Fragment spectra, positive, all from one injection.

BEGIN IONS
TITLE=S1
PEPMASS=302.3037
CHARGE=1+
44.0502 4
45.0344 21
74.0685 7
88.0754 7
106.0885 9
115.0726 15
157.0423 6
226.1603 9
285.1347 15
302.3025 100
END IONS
Low-mass fragments fit 88.0754 C4H10NO+, 45.0344 C2H5O+, 44.0502 C2H6N+. Formula: undetermined. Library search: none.

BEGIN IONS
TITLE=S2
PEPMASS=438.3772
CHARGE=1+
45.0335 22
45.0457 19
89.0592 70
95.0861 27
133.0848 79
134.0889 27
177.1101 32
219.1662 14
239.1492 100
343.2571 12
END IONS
Assigned ions: 239.1492 C10H23O6+, 95.0861 C7H11+, 45.0335 C2H5O+. Best ion formula, uncertain: C23H52NO6+. (p = 0.58).

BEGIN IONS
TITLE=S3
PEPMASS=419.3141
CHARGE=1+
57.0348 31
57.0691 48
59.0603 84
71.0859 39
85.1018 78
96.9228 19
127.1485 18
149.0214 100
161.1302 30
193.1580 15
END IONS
Low-mass fragments fit 85.1018 C6H13+, 71.0859 C5H11+, 59.0603 C2H7N2+, 57.0691 C4H9+, 57.0348 C3H5O+. Formula: undetermined. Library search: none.

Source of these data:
Species: Homo sapiens
Mass spectrometer: 6545 Q-TOF LC/MS
Project: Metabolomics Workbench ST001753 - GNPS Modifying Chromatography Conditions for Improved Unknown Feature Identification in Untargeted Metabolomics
